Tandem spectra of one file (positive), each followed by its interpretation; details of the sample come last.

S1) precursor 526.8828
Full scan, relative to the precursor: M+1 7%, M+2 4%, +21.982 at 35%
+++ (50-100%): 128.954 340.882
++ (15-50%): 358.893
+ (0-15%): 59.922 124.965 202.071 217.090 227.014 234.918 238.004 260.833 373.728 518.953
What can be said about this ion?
Reads as inorganic or metal-containing ion. Confidence 0.80. Eluted at 23.4 min. Collision energy 35.

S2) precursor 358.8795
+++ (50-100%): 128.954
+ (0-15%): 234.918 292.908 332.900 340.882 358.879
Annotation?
Reads as inorganic or metal-containing ion. Confidence 0.80. The spectrum may be mixed. Eluted at 23.4 min. Collision energy 35.

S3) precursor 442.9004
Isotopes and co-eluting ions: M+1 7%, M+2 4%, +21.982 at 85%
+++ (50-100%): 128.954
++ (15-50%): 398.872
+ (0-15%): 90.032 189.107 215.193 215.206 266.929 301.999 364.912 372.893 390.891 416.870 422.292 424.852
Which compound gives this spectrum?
Reads as inorganic or metal-containing ion. Confidence 0.80. Eluted at 23.5 min. Collision energy 35.

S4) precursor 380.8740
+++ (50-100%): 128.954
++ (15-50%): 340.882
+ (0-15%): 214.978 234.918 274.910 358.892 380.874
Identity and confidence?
Reads as inorganic or metal-containing ion. Confidence 0.80. The spectrum may be mixed. Eluted at 23.5 min. Collision energy 35.

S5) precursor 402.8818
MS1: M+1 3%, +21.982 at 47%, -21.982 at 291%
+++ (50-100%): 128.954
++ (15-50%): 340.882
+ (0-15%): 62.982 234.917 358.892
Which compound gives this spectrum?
Reads as inorganic or metal-containing ion. Confidence 0.80. Eluted at 23.5 min. Collision energy 35.

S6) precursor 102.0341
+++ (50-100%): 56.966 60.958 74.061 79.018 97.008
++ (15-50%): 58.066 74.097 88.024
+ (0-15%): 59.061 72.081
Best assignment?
Unassigned. The spectrum may be mixed. Eluted at 23.5 min. Collision energy 35.

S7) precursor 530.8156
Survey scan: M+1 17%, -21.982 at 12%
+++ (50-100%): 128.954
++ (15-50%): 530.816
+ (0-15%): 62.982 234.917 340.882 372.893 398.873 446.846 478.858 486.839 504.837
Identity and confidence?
Reads as inorganic or metal-containing ion. Confidence 0.80. Eluted at 23.5 min. Collision energy 35.

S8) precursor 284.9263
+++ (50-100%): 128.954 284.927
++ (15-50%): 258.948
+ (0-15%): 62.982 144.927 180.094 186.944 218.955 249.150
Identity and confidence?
Reads as inorganic or metal-containing ion. Confidence 0.80. Eluted at 23.5 min. Collision energy 35.

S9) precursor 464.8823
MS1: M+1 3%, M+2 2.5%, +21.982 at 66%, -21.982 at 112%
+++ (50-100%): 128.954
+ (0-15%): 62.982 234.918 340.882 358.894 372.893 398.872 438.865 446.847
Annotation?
Reads as inorganic or metal-containing ion. Confidence 0.80. Eluted at 23.5 min. Collision energy 35.

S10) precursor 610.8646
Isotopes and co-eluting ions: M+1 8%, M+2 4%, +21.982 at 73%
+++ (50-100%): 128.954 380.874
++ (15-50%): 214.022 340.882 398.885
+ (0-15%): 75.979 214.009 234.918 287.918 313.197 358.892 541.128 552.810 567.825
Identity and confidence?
Reads as inorganic or metal-containing ion. Confidence 0.80. Eluted at 23.5 min. Collision energy 35.

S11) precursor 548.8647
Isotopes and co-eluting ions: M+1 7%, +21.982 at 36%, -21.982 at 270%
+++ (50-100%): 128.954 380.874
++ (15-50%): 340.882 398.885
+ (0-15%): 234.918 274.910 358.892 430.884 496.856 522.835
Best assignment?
Reads as inorganic or metal-containing ion. Confidence 0.80. Eluted at 23.5 min. Collision energy 35.

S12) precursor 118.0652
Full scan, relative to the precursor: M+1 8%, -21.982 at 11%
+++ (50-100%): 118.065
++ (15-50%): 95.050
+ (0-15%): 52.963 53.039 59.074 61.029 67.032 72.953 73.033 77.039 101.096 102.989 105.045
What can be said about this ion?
Best ion formula, uncertain: C8H8N+. Eluted at 23.5 min. Collision energy 35.

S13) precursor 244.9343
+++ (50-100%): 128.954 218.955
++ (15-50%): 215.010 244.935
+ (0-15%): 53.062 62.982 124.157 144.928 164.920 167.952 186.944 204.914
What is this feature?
Reads as inorganic or metal-containing ion. Confidence 0.80. The spectrum may be mixed. Eluted at 23.5 min. Collision energy 35.

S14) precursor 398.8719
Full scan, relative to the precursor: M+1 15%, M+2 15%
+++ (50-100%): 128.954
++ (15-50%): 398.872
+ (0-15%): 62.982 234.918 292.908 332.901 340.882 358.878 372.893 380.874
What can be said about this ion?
Reads as inorganic or metal-containing ion. Confidence 0.80. Eluted at 23.5 min. Collision energy 35.

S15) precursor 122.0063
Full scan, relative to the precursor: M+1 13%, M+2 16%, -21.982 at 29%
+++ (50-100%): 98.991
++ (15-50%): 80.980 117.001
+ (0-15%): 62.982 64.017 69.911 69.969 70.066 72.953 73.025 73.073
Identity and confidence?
Probably not a sample metabolite as such: magnesium adduct ion, MgC2H5NO2Na+. Confidence 0.70. Eluted at 23.5 min. Collision energy 35.

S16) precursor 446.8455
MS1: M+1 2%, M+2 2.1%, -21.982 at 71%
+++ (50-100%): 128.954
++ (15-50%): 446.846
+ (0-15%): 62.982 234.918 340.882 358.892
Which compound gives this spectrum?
Reads as inorganic or metal-containing ion. Confidence 0.80. Eluted at 23.5 min. Collision energy 35.

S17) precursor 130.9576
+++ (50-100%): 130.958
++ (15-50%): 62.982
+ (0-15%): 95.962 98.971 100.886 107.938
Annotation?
Reads as inorganic or metal-containing ion. Confidence 0.65. Eluted at 23.6 min. Collision energy 35.

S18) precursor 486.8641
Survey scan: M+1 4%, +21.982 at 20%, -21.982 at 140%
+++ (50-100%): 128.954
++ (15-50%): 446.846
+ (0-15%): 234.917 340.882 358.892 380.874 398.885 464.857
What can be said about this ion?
Reads as inorganic or metal-containing ion. Confidence 0.80. Eluted at 23.6 min. Collision energy 35.

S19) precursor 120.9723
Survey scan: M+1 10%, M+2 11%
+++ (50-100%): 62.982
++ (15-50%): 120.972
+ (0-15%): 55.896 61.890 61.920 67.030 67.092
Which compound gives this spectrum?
Reads as inorganic or metal-containing ion. Confidence 0.65. Eluted at 23.6 min. Collision energy 35.

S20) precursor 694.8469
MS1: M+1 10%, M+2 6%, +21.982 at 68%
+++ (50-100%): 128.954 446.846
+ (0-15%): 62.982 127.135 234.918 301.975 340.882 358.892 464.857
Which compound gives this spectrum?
Reads as inorganic or metal-containing ion. Confidence 0.80. Eluted at 23.6 min. Collision energy 35.

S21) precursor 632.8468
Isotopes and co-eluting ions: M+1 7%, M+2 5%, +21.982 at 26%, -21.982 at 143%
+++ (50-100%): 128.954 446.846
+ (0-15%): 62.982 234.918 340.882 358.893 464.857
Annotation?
Reads as inorganic or metal-containing ion. Confidence 0.80. Eluted at 23.6 min. Collision energy 35.

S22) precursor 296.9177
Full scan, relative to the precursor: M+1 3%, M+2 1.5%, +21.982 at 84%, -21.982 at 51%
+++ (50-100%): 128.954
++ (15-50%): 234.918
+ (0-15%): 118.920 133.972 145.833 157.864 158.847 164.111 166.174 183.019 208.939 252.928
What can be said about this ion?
Reads as inorganic or metal-containing ion. A better scan would help confirm this. Confidence 0.78. Eluted at 23.6 min. Collision energy 35.

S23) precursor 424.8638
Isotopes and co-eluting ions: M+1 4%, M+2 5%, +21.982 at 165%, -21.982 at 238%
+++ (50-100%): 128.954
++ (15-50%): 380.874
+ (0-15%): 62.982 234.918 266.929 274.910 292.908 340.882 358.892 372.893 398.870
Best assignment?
Reads as inorganic or metal-containing ion. Confidence 0.80. Eluted at 23.6 min. Collision energy 35.

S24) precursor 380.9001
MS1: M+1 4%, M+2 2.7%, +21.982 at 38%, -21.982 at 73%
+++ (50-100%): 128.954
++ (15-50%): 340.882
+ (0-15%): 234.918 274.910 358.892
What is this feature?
Reads as inorganic or metal-containing ion. Confidence 0.80. Eluted at 23.6 min. Collision energy 35.

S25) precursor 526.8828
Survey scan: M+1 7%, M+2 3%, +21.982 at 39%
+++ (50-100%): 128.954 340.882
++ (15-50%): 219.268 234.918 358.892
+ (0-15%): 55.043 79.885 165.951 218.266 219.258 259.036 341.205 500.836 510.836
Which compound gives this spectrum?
Reads as inorganic or metal-containing ion. Confidence 0.80. Eluted at 23.6 min. Collision energy 35.

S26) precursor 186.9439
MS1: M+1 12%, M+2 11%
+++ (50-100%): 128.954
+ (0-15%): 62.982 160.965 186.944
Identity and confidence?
Reads as inorganic or metal-containing ion. Confidence 0.80. Eluted at 23.6 min. Collision energy 35.

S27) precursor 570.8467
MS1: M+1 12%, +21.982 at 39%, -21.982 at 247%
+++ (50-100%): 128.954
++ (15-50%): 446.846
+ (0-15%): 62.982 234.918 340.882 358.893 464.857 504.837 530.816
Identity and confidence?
Reads as inorganic or metal-containing ion. Confidence 0.80. Eluted at 23.6 min. Collision energy 35.

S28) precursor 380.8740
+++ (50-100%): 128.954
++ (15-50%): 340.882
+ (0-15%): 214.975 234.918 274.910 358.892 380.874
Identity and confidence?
Reads as inorganic or metal-containing ion. Confidence 0.80. The spectrum may be mixed. Eluted at 23.6 min. Collision energy 35.

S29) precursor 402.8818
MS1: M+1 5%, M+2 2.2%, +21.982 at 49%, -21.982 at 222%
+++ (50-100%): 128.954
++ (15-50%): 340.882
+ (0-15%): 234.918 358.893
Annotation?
Reads as inorganic or metal-containing ion. Confidence 0.80. Eluted at 23.6 min. Collision energy 35.

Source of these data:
Instrument: Q Exactive
Dose: 90 nM
Latitude and longitude as deposited: 48.15 N, 123.01 W
Material: marine particulate matter on filter
Method: HILIC positive mode DDA
Setting: Puget Sound seawater, 8 m depth, summer
Treatment: 13C7,15N-labelled homarine
Time: 48 hours
Dataset: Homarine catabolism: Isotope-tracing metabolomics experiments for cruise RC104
